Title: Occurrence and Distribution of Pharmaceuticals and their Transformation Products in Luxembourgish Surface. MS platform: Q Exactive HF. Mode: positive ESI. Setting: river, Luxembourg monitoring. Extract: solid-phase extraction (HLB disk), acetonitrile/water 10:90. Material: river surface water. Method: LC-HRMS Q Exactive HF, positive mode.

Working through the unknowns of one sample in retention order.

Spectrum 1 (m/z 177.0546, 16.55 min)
117.070 (I=100)
145.065 (I=32)
149.023 (I=14) <C8H5O3+>
159.117 (I=13)
149.096 (I=10)
121.101 (I=8)
107.086 (I=6)
131.086 (I=5)
135.117 (I=5)
177.056 (I=4) <precursor>
159.081 (I=4)
135.081 (I=4)
93.070 (I=4)
149.133 (I=3)
119.086 (I=3)
105.070 (I=3)
121.065 (I=2)
133.101 (I=2)
91.054 (I=2)
95.086 (I=2)
81.070 (I=2)
115.054 (I=1)
69.034 (I=1)
79.054 (I=1)
Assignment: Ion formula probably C10H9O3+. Confidence 0.79.

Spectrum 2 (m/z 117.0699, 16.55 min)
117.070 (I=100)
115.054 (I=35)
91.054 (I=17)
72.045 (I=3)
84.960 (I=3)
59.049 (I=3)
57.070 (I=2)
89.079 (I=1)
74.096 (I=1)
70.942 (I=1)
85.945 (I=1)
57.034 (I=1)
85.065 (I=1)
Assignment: The ion is C9H9+.

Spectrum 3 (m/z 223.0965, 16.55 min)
223.096 (I=100) <precursor>
107.086 (I=92) <C8H11+>
163.112 (I=85)
205.159 (I=84)
121.101 (I=77) <C9H13+>
165.128 (I=75)
205.122 (I=71)
95.086 (I=69) <C7H11+>
177.127 (I=68)
147.117 (I=67)
135.081 (I=64) <C9H11O+>
187.148 (I=62)
163.148 (I=60)
149.133 (I=59)
149.096 (I=57) <C10H13O+>
81.070 (I=57) <C6H9+>
163.075 (I=56) <C10H11O2+>
109.101 (I=56) <C8H13+>
93.070 (I=56) <C7H9+>
159.117 (I=49)
135.117 (I=47) <C10H15+>
109.065 (I=44) <C7H9O+>
69.070 (I=44) <C5H9+>
181.101 (I=44)
119.086 (I=42) <C9H11+>
85.065 (I=42) <C5H9O+>
123.081 (I=41) <C8H11O+>
137.096 (I=40) <C9H13O+>
83.086 (I=38) <C6H11+>
145.102 (I=38) <C11H13+>
125.096 (I=35) <C8H13O+>
123.117 (I=34) <C9H15+>
195.117 (I=29)
133.101 (I=28) <C10H13+>
153.091 (I=27) <C9H13O2+>
97.065 (I=26) <C6H9O+>
Assignment: Ion C12H15O4+, likely [M+H]+ of C12H14O4; structure open. A better scan would help confirm this. Confidence 0.78.
Candidates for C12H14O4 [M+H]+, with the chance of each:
Diethyl phthalate, CCOC(=O)c1ccccc1C(=O)OCC: 6%
2,2-diethoxy-1-benzofuran-3-one, CCOC1(OCC)Oc2ccccc2C1=O: 4%
Monobutyl phthalate, CCCCOC(=O)c1ccccc1C(=O)O: 4%
not listed: 86%

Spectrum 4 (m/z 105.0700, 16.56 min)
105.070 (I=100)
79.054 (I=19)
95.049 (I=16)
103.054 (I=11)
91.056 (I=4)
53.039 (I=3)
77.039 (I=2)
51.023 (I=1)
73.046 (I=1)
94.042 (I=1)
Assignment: The ion is C8H9+.

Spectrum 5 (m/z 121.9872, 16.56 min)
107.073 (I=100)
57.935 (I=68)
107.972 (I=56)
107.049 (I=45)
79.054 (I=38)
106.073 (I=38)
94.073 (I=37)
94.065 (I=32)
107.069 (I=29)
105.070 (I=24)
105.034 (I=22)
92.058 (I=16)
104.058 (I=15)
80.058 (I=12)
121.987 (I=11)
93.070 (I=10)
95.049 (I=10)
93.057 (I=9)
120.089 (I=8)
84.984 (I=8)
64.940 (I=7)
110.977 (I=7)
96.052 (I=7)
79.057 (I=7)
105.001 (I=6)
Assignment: No confident match or formula.

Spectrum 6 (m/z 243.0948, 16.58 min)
180.063 (I=100) <C7H9F3NO+>
197.090 (I=27) <C7H12F3N2O+>
243.098 (I=11) <precursor>
105.034 (I=10) <C7H5O+>
183.117 (I=8)
197.133 (I=4)
215.107 (I=4)
95.086 (I=4)
187.112 (I=3)
155.086 (I=3)
201.128 (I=3)
169.102 (I=3)
225.128 (I=3)
187.084 (I=3)
81.070 (I=3)
109.101 (I=3)
215.143 (I=3)
225.164 (I=2)
173.097 (I=2)
83.086 (I=2)
215.070 (I=2)
229.180 (I=2)
186.081 (I=2)
185.133 (I=2)
173.133 (I=2)
157.102 (I=2)
135.117 (I=2)
119.086 (I=2)
145.101 (I=2)
159.081 (I=1)
171.117 (I=1)
175.149 (I=1)
69.070 (I=1)
131.086 (I=1)
143.086 (I=1)
159.117 (I=1)
Assignment: [M+H]+ of C8H13F3N2O3; best candidate, uncertain: N(6)-trifluoroacetyl-lysine, NC(CCCCNC(=O)C(F)(F)F)C(=O)O. Likely class: Carboxylic acids and derivatives. Confidence 0.59.
Candidates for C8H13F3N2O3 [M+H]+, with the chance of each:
N(6)-trifluoroacetyl-lysine, NC(CCCCNC(=O)C(F)(F)F)C(=O)O: 59%
not listed: 41%

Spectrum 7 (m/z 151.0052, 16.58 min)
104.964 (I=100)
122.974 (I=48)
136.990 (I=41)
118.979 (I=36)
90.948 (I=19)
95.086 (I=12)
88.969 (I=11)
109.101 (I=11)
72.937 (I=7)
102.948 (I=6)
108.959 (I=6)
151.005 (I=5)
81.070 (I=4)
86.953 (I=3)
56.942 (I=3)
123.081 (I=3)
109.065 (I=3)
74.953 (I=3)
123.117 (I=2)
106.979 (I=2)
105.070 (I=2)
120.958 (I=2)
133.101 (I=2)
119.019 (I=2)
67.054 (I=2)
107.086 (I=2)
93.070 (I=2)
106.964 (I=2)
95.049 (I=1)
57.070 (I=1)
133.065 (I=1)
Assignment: Reads as inorganic or metal-containing ion. Confidence 0.80.

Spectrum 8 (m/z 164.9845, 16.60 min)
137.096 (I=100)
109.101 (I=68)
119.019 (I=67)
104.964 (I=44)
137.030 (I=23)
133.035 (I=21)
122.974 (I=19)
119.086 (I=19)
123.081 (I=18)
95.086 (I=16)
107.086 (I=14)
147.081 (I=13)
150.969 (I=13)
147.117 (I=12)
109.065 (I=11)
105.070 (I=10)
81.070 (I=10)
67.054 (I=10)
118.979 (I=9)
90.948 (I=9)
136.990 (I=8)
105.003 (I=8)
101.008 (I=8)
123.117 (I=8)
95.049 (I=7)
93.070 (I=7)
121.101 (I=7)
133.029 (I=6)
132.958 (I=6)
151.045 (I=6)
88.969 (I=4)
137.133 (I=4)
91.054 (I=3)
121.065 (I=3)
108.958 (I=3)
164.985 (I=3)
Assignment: Reads as iron adduct ion (FeC3H9O4+). A better scan would help confirm this. Confidence 0.95.

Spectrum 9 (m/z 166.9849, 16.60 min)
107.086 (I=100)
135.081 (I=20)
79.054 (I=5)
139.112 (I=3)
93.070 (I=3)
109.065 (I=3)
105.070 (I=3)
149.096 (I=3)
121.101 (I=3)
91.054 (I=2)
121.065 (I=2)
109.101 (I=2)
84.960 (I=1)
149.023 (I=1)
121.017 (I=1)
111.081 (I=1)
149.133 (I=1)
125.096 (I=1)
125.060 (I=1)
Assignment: No annotation.

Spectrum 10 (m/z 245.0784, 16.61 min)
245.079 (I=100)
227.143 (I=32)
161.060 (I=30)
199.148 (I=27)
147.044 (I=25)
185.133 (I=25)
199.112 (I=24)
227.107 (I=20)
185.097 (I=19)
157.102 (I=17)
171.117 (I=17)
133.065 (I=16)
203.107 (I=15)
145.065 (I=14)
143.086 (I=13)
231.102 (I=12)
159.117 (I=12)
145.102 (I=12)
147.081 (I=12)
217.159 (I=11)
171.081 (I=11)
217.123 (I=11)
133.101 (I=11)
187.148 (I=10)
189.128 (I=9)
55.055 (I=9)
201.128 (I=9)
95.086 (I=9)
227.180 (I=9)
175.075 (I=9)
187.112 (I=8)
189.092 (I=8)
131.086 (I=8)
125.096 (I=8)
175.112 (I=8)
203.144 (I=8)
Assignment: Ion formula probably C12H14NaO4+.

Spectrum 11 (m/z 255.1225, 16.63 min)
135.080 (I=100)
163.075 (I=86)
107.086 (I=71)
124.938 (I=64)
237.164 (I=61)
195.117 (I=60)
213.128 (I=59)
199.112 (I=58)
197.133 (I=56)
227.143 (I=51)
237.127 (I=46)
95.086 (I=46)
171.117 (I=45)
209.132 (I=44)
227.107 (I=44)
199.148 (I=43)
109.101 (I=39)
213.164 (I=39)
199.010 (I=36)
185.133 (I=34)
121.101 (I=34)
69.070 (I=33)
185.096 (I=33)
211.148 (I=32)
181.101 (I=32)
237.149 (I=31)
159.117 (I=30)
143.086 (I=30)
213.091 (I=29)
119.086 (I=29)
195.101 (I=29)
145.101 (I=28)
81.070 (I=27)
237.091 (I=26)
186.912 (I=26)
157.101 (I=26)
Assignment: Ion formula probably C13H19O5+.

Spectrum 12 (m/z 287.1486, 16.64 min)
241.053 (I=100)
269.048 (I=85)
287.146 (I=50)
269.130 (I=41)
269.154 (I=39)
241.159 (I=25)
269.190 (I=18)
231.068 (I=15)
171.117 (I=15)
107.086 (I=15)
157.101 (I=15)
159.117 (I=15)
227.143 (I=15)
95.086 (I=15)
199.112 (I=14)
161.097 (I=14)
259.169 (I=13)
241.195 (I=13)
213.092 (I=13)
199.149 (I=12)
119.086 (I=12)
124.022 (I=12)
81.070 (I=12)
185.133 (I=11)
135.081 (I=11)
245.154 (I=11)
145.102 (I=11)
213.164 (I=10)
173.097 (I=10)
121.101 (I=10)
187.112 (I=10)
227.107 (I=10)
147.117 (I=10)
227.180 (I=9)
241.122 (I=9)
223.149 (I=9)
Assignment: Ion formula probably C14H23O6+. This ion alone may not settle the call.

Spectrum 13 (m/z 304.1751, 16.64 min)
87.044 (I=100) <C4H7O2+>
258.157 (I=30)
202.123 (I=25) <C13H16NO+>
119.086 (I=24) <C9H11+>
212.115 (I=18)
287.165 (I=16)
95.086 (I=13) <C7H11+>
286.217 (I=12)
244.141 (I=12)
121.101 (I=12) <C9H13+>
219.065 (I=12)
69.070 (I=11) <C5H9+>
246.121 (I=11)
190.123 (I=10) <C12H16NO+>
133.101 (I=10) <C10H13+>
286.145 (I=9)
184.120 (I=9)
81.070 (I=9) <C6H9+>
145.101 (I=9) <C11H13+>
262.152 (I=9)
292.094 (I=8)
259.170 (I=8)
210.855 (I=8)
161.132 (I=8) <C12H17+>
176.116 (I=8)
96.081 (I=8) <C6H10N+>
102.045 (I=8)
133.899 (I=8)
108.089 (I=8)
158.190 (I=7) <C10H24N+>
59.041 (I=7)
Assignment: Ion formula probably C14H26NO6+. Confidence 0.58.

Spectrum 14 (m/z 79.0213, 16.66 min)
79.021 (I=100) <precursor>
63.998 (I=64)
61.011 (I=22) <C2H5S+>
62.019 (I=5)
62.990 (I=2)
Assignment: Dimethyl sulfoxide, C[S+](C)[O-]; C2H6OS, [M+H]+. No standard was run. Confidence 0.90.
Candidates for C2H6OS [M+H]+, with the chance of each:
Dimethyl sulfoxide, C[S+](C)[O-]: 90%
not listed: 10%

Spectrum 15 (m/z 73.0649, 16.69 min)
55.055 (I=100) <C4H7+>
73.065 (I=56) <precursor>
53.039 (I=4)
58.042 (I=3)
53.003 (I=2)
Assignment: Ion C4H9O+, likely [M+H]+ of C4H8O; structure open. Likely class: Organooxygen compounds. Confidence 0.95.
Candidates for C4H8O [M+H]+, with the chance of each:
Butanone, CCC(C)=O: 47%
2-methylpropanal, CC(C)C=O: 11%
not listed: 42%

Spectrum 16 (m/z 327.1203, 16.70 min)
327.122 (I=100) <precursor>
267.139 (I=41)
309.185 (I=40)
119.086 (I=37) <C9H11+>
89.060 (I=36)
109.102 (I=36) <C8H13+>
309.149 (I=36)
121.102 (I=33) <C9H13+>
138.092 (I=31)
95.086 (I=30) <C7H11+>
281.190 (I=29)
173.133 (I=28) <C13H17+>
281.154 (I=27)
173.096 (I=26) <C12H13O+>
62.982 (I=25)
97.065 (I=25) <C6H9O+>
313.146 (I=24)
202.122 (I=24)
178.946 (I=23)
123.117 (I=23) <C9H15+>
123.081 (I=23) <C8H11O+>
69.070 (I=22) <C5H9+>
83.049 (I=22) <C5H7O+>
125.096 (I=22) <C8H13O+>
145.102 (I=22) <C11H13+>
239.143 (I=22)
197.133 (I=21) <C15H17+>
295.134 (I=21)
107.086 (I=20) <C8H11+>
131.086 (I=20) <C10H11+>
135.081 (I=20) <C9H11O+>
121.065 (I=20) <C8H9O+>
98.984 (I=19)
133.102 (I=19) <C10H13+>
81.070 (I=18) <C6H9+>
147.117 (I=18) <C11H15+>
Assignment: Ion formula probably C17H20NaO5+. Confidence 0.60.
